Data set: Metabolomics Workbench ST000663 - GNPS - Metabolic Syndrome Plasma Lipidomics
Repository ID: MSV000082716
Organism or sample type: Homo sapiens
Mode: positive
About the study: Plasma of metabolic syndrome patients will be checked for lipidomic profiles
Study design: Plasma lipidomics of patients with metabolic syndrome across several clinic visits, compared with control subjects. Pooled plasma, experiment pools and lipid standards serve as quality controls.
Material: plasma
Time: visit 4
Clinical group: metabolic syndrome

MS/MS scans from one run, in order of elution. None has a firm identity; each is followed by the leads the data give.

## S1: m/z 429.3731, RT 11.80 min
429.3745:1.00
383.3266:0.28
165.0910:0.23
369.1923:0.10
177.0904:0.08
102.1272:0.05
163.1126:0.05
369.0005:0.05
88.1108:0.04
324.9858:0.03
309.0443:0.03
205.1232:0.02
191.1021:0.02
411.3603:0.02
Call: Ion formula C29H49O2+; adduct and structure open. A better scan would help confirm this.

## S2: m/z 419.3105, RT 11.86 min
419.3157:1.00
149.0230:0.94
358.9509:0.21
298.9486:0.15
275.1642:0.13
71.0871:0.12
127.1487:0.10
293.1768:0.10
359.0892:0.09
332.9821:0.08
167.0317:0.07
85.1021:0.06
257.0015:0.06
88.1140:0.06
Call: Small ions: 127.1487 C9H19+, 85.1021 C6H13+. Formula: undetermined. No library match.

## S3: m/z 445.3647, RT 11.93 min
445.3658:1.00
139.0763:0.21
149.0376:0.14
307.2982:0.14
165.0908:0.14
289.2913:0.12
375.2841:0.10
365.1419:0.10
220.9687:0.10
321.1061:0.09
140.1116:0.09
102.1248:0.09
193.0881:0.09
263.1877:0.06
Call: Ion formula C29H49O3+; adduct and structure open. A better scan would help confirm this.

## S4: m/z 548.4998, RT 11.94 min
419.3546:1.00 = C27H47O3+
475.4156:0.91 = C31H55O3+
149.0595:0.55 = C9H9O2+
531.4025:0.44
548.4987:0.41 = C35H66NO3+ precursor
107.0499:0.25 = C7H7O+
167.0698:0.19 = C9H11O3+
468.3941:0.18
531.4742:0.15 = C35H63O3+
451.3802:0.12
102.1279:0.11
219.1796:0.08
163.1111:0.08 = C11H15O+
531.4435:0.06
Call: Likely Irganox 1076, CCCCCCCCCCCCCCCCCCOC(=O)CCc1cc(C(C)(C)C)c(O)c(C(C)(C)C)c1 or a close isomer (C35H62O3, [M+NH4]+). Likely class: Fatty Acyls. Confidence 0.84.
Structure candidates for C35H62O3 [M+NH4]+, most likely first: Irganox 1076, CCCCCCCCCCCCCCCCCCOC(=O)CCc1cc(C(C)(C)C)c(O)c(C(C)(C)C)c1 0.37; octadecyl 3-(2,3-ditert-butyl-4-hydroxyphenyl)propanoate, CCCCCCCCCCCCCCCCCCOC(=O)CCc1ccc(O)c(C(C)(C)C)c1C(C)(C)C 0.03; something else 0.60

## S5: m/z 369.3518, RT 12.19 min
369.3511:1.00 = C27H45+ precursor
266.9783:0.21
161.1321:0.10 = C12H17+
147.1168:0.08 = C11H15+
164.9539:0.05
135.1172:0.04 = C10H15+
149.1332:0.03 = C11H17+
311.1268:0.03
133.1000:0.03
109.1016:0.03 = C8H13+
175.1470:0.03 = C13H19+
243.2118:0.03 = C18H27+
119.0867:0.03 = C9H11+
215.1803:0.03 = C16H23+
Call: Ion formula C27H45+; adduct and structure open. A better scan would help confirm this. Confidence 0.92.
Structure candidates, most likely first: Cholesterol, CC(C)CCCC(C)C1CCC2C3CC=C4CC(O)CCC4(C)C3CCC12C as [M+H-H2O]+ 0.09; 9,10-seco-5,7,10(19)-cholestatriene, C=C1CCCCC1=CC=C1CCCC2(C)C1CCC2C(C)CCCC(C)C as [M+H]+ 0.03; CC(C)CCCC(C)C1CCC2C3C(O)CC4=CCCCC4(C)C3CCC12C as [M+H-H2O]+ 0.03; something else 0.85

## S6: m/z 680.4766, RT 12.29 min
663.4513:1.00 = C42H64O4P+
607.3878:0.33 = C38H56O4P+
551.3264:0.24 = C34H48O4P+
495.2636:0.21 = C30H40O4P+
680.4786:0.14 = C42H67NO4P+ precursor
439.2001:0.04
383.1394:0.01
Call: Likely Tris(2,4-di-tert-butylphenyl)phosphate, CC(C)(C)c1ccc(OP(=O)(Oc2ccc(C(C)(C)C)cc2C(C)(C)C)Oc2ccc(C(C)(C)C)cc2C(C)(C)C)c(C(C)(C)C)c1 or a close isomer (C42H63O4P, [M+NH4]+). Likely class: Organic phosphoric acids and derivatives. Confidence 0.78.
Structure candidates for C42H63O4P [M+NH4]+, most likely first: Tris(2,4-di-tert-butylphenyl)phosphate, CC(C)(C)c1ccc(OP(=O)(Oc2ccc(C(C)(C)C)cc2C(C)(C)C)Oc2ccc(C(C)(C)C)cc2C(C)(C)C)c(C(C)(C)C)c1 0.36; tris(3,5-ditert-butylphenyl) phosphate, CC(C)(C)c1cc(OP(=O)(Oc2cc(C(C)(C)C)cc(C(C)(C)C)c2)Oc2cc(C(C)(C)C)cc(C(C)(C)C)c2)cc(C(C)(C)C)c1 0.04; something else 0.60

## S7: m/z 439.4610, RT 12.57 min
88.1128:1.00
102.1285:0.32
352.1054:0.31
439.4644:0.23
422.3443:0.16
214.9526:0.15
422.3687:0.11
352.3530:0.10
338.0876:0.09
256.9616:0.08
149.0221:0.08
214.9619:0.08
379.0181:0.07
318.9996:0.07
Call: Small ions: 102.1285 C6H16N+, 88.1128 C5H14N+. Formula: undetermined. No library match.

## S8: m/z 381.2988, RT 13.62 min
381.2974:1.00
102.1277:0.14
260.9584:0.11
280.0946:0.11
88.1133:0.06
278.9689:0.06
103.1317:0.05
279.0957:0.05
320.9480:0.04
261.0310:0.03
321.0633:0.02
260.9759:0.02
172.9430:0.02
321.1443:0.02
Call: Small ions: 102.1277 C6H16N+, 88.1133 C5H14N+. Formula: undetermined. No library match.

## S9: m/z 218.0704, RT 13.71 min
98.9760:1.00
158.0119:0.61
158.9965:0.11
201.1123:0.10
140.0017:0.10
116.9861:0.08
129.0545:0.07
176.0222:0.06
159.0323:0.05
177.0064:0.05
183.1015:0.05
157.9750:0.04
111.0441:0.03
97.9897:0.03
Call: Likely calcium adduct ion: CaC7H16NO4+. Confidence 0.62.

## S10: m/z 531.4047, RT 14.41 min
531.4059:1.00 = C30H59O5S+ precursor
345.2076:0.14 = C18H33O4S+
105.0010:0.11 = C3H5O2S+
471.1754:0.09
291.1994:0.06 = C15H31O3S+
273.1879:0.06 = C15H29O2S+
297.0312:0.05
444.9684:0.02
123.0120:0.02 = C3H7O3S+
149.0171:0.01
57.0718:0.01
Call: Likely CCCCCCCCCCCCOC(=O)CCSCCC(=O)OCCCCCCC(O)CCCCC or a close isomer (C30H58O5S, [M+H]+). Likely class: Carboxylic acids and derivatives. Confidence 0.81.
Structure candidates for C30H58O5S [M+H]+, most likely first: CCCCCCCCCCCCOC(=O)CCSCCC(=O)OCCCCCCC(O)CCCCC 0.07; Didodecyl 3,3'-sulphinylbispropionate, CCCCCCCCCCCCOC(=O)CC[S+]([O-])CCC(=O)OCCCCCCCCCCCC 0.04; CCCCCCCCCCCCOC(=O)CCSCC(O)C(=O)OCCCCCCCCCCCC 0.03; something else 0.86

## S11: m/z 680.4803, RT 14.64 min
663.4509:1.00 = C42H64O4P+
607.3861:0.32
551.3266:0.24 = C34H48O4P+
495.2622:0.19
680.4749:0.15 = C42H67NO4P+ precursor
439.2032:0.05 = C26H32O4P+
Call: Likely Tris(2,4-di-tert-butylphenyl)phosphate, CC(C)(C)c1ccc(OP(=O)(Oc2ccc(C(C)(C)C)cc2C(C)(C)C)Oc2ccc(C(C)(C)C)cc2C(C)(C)C)c(C(C)(C)C)c1 or a close isomer (C42H63O4P, [M+NH4]+). Confidence 0.75.
Structure candidates for C42H63O4P [M+NH4]+, most likely first: Tris(2,4-di-tert-butylphenyl)phosphate, CC(C)(C)c1ccc(OP(=O)(Oc2ccc(C(C)(C)C)cc2C(C)(C)C)Oc2ccc(C(C)(C)C)cc2C(C)(C)C)c(C(C)(C)C)c1 0.36; something else 0.64

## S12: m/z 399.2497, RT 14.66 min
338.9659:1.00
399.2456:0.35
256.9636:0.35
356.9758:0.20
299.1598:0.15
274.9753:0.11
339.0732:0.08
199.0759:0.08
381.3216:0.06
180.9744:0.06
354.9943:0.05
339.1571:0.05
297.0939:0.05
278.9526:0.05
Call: Tentative composition C18H40O7P+. Much of the strong signal is not assigned to this ion.

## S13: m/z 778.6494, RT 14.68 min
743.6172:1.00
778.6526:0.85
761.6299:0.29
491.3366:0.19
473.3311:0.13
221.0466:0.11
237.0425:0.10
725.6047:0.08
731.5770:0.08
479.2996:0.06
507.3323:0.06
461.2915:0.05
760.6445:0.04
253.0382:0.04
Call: Losses from the precursor: NH3 to 761.6299, H2O + NH3 to 743.6172. Formula: undetermined. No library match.

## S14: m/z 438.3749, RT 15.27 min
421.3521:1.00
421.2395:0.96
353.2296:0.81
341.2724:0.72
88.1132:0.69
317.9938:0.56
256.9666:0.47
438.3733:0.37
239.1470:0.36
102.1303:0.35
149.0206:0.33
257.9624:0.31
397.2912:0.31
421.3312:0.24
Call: Losses from the precursor: NH3 to 421.3521. Small ions: 88.1132 C5H14N+. Formula: undetermined. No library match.

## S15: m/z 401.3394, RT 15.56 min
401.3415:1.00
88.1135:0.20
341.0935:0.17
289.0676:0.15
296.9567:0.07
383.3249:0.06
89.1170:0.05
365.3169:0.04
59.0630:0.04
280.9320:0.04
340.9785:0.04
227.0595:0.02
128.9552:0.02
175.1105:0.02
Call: Tentative composition C27H45O2+. A better scan would help confirm this.

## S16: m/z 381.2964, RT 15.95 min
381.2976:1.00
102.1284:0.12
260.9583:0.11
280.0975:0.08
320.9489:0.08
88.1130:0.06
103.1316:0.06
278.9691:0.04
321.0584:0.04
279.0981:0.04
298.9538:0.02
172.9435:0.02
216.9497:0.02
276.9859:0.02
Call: Small ions: 102.1284 C6H16N+, 88.1130 C5H14N+. Formula: undetermined. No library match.

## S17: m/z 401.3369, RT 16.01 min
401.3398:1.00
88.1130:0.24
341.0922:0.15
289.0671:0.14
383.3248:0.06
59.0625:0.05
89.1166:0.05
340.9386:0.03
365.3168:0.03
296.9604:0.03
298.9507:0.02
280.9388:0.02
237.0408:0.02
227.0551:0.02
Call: Losses from the precursor: 2 H2O to 365.3168. Small ions: 88.1130 C5H14N+. Formula: undetermined. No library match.

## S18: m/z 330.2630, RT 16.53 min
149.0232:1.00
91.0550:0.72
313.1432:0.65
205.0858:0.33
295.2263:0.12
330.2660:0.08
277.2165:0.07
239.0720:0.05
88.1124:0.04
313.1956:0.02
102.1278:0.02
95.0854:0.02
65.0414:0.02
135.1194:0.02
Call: Ion formula C18H36NO4+; adduct and structure open.

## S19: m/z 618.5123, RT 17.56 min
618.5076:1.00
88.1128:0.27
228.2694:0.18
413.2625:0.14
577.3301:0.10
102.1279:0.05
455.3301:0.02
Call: Small ions: 102.1279 C6H16N+, 88.1128 C5H14N+. Formula: undetermined. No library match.

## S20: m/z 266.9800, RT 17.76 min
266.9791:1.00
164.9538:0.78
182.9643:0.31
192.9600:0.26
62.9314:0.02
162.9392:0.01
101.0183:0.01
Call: Likely inorganic or metal-containing ion. Confidence 0.80.

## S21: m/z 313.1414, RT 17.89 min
149.0240:1.00 = C8H5O3+
91.0558:0.85
313.1444:0.34 = C19H21O4+ precursor
205.0857:0.17 = C12H13O3+
210.9269:0.15
164.9232:0.08
121.0285:0.06 = C7H5O2+
239.0677:0.06
150.0344:0.04
277.2178:0.04
259.9545:0.04
211.9565:0.03
205.1063:0.03
118.0854:0.03
Call: [M+H]+ of C19H20O4; a weak lead is Benzyl butyl phthalate, CCCCOC(=O)c1ccccc1C(=O)OCc1ccccc1 or something close to it. A better scan would help confirm this. Confidence 0.68.
Structure candidates for C19H20O4 [M+H]+, most likely first: Benzyl butyl phthalate, CCCCOC(=O)c1ccccc1C(=O)OCc1ccccc1 0.68; something else 0.32

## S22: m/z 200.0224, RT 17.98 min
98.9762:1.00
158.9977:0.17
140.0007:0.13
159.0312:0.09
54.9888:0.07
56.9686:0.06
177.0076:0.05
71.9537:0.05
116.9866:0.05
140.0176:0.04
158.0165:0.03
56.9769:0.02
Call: Likely calcium adduct ion: CaC6H10NO4+. Confidence 0.80.

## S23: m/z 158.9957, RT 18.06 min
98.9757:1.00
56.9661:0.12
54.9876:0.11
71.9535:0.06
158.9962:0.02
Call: Likely inorganic or metal-containing ion. Confidence 0.80.

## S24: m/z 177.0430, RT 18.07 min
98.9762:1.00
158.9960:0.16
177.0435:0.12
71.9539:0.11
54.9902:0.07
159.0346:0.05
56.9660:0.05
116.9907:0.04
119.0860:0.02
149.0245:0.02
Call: Likely metal adduct ion. Confidence 0.84.

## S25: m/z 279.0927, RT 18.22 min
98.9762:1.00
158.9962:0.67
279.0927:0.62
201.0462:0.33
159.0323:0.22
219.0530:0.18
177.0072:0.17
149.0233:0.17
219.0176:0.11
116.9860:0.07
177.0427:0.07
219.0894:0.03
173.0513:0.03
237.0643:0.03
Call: Ion formula C18H16OP+; adduct and structure open. Much of the strong signal is not assigned to this ion.

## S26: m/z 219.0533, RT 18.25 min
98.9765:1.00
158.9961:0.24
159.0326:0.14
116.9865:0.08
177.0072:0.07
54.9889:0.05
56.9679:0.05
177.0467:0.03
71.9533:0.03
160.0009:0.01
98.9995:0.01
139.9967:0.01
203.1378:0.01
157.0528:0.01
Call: Likely metal adduct ion. Confidence 0.60.

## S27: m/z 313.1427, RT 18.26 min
149.0238:1.00 = C8H5O3+
91.0559:0.72
205.0865:0.36 = C12H13O3+
313.1455:0.23 = C19H21O4+ precursor
65.0448:0.08
132.8921:0.04
250.9994:0.03
271.9416:0.02
257.2504:0.02
59.0641:0.02
234.8569:0.02
234.9045:0.02
210.9274:0.02
Call: Likely Benzyl butyl phthalate, CCCCOC(=O)c1ccccc1C(=O)OCc1ccccc1 or a close isomer (C19H20O4, [M+H]+). Likely class: Benzene and substituted derivatives. A better scan would help confirm this. Confidence 0.80.
Structure candidates for C19H20O4 [M+H]+, most likely first: Benzyl butyl phthalate, CCCCOC(=O)c1ccccc1C(=O)OCc1ccccc1 0.80; something else 0.20

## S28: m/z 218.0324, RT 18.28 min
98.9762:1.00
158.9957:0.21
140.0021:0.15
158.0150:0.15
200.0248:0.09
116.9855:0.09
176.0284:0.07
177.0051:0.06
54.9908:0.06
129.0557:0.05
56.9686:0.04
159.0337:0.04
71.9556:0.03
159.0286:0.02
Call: Likely calcium adduct ion: CaC6H12NO5+. Confidence 0.62.

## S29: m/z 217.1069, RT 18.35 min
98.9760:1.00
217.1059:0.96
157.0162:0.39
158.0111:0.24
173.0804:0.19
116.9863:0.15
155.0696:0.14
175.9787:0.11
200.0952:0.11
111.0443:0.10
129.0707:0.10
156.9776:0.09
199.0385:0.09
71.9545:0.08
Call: Tentative composition C10H17O5+. The call may need more than this one scan. Much of the strong signal is not assigned to this ion.
